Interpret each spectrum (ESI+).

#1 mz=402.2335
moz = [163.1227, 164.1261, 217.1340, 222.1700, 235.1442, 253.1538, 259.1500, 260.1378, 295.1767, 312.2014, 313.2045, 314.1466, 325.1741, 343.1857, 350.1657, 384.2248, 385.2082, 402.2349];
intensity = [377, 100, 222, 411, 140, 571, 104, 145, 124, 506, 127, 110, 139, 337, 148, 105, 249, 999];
C17H32N5O6+; most likely C17H31N5O6 as [M+H]+. No structure assigned. (p = 0.77). It comes off at 143 s.
Assigned peaks: 402.2349 = precursor | 385.2082 = C17H29N4O6+ | 384.2248 = C17H30N5O5+ | 343.1857 = C16H27N2O6+ | 314.1466 = C12H20N5O5+ | 312.2014 = C14H26N5O3+ | 295.1767 = C14H23N4O3+ | 260.1378 = C14H18N3O2+ | 253.1538 = C13H21N2O3+ | 235.1442 = C13H19N2O2+ | 217.1340 = C13H17N2O+ | 163.1227 = C10H15N2+

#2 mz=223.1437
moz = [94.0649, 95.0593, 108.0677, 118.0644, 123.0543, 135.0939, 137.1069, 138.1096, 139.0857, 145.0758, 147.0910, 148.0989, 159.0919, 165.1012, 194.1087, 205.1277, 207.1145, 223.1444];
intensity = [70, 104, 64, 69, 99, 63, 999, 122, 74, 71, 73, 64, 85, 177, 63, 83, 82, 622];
Best ion formula, uncertain: C12H19N2O2+. (p = 0.63). It comes off at 149 s.
Assigned peaks: 223.1444 = precursor | 165.1012 = C9H13N2O+ | 159.0919 = C10H11N2+ | 147.0910 = C9H11N2+ | 145.0758 = C9H9N2+ | 139.0857 = C7H11N2O+ | 137.1069 = C8H13N2+ | 123.0543 = C6H7N2O+ | 118.0644 = C8H8N+ | 95.0593 = C5H7N2+ | 94.0649 = C6H8N+

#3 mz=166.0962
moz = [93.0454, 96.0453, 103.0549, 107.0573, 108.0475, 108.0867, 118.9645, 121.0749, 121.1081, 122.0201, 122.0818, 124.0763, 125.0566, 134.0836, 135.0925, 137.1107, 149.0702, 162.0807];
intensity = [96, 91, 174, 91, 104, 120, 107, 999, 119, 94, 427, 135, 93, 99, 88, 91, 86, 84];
Best ion formula, uncertain: C8H12N3O+. A better scan would help confirm this. (p = 0.70). It comes off at 156 s.
Assigned peaks: 149.0702 = C8H9N2O+ | 124.0763 = C7H10NO+ | 121.0749 = C7H9N2+ | 96.0453 = C5H6NO+ | 93.0454 = C5H5N2+

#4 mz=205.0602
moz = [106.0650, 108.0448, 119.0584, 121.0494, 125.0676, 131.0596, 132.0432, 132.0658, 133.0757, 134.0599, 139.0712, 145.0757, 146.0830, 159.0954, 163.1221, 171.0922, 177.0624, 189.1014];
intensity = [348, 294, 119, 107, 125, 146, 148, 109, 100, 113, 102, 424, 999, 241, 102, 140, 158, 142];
Precursor loses C2H2O3 to 131.0596. Fragments with one fitting formula: 145.0757 C9H9N2+, 133.0757 C8H9N2+, 132.0658 C5H10NO3+, 106.0650 C7H8N+. It comes off at 142 s.

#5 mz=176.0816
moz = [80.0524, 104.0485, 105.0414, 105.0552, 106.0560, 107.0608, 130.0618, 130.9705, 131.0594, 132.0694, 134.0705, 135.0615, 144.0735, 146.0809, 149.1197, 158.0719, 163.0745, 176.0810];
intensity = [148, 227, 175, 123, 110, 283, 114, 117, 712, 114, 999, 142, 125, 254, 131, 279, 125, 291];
C9H10N3O+; most likely C9H9N3O as [M+H]+. No structure assigned. (p = 0.86). It comes off at 159 s.
Assigned peaks: 176.0810 = precursor | 163.0745 = C8H9N3O+• | 158.0719 = C9H8N3+ | 134.0705 = C7H8N3+ | 132.0694 = C8H8N2+• | 131.0594 = C8H7N2+ | 107.0608 = C6H7N2+ | 104.0485 = C7H6N+

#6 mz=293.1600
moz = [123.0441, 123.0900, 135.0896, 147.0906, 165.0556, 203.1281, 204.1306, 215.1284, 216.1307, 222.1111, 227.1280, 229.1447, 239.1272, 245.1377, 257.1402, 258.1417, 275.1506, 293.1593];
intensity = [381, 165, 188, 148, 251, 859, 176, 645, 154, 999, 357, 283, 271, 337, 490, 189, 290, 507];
Precursor loses H2O to 275.1506, 2 H2O to 257.1402, 3 H2O to 239.1272, CH2O2 + H2O to 229.1447. Formula candidates: C13H25O7+, score 0.82; C14H21N4O3+, score 0.17. Top candidate: [M+H]+ of C13H24O7. If C13H25O7+: fragments: 275.1506 C13H23O6+, 257.1402 C13H21O5+, 245.1377 C12H21O5+, 239.1272 C13H19O4+, 229.1447 C12H21O4+, 227.1280 C12H19O4+, 215.1284 C11H19O4+, 203.1281 C10H19O4+, 123.0441 C7H7O2+. It comes off at 151 s.

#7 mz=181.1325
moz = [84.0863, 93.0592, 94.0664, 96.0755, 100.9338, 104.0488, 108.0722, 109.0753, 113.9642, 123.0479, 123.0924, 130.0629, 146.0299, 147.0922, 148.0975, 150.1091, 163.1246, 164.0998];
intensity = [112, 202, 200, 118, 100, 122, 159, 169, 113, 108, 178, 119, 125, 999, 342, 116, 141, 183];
Composition C10H17N2O+; not identified further. A better scan would help confirm this. It comes off at 143 s.

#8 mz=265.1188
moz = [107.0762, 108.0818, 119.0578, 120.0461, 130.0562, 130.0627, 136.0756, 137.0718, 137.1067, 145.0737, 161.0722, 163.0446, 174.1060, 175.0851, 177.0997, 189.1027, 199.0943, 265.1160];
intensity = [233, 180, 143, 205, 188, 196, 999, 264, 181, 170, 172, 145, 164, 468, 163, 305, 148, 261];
C13H17N2O4+; most likely C13H16N2O4 as [M+H]+. No structure assigned. (p = 0.82). It comes off at 145 s.
Assigned peaks: 265.1160 = precursor | 189.1027 = C11H13N2O+ | 161.0722 = C9H9N2O+ | 137.1067 = C8H13N2+ | 137.0718 = C7H9N2O+ | 136.0756 = C8H10NO+ | 108.0818 = C7H10N+

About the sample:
Species: Solanum tuberosum
MS platform: maXis Impact
Preparation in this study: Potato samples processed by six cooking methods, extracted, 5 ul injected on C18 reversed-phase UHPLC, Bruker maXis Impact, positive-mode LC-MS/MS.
This injection: method: C18 reversed-phase, positive polarity, maXis Impact; treatment: Fries; strain: Atlantic; material: potato tuber; flesh color: White
Dataset: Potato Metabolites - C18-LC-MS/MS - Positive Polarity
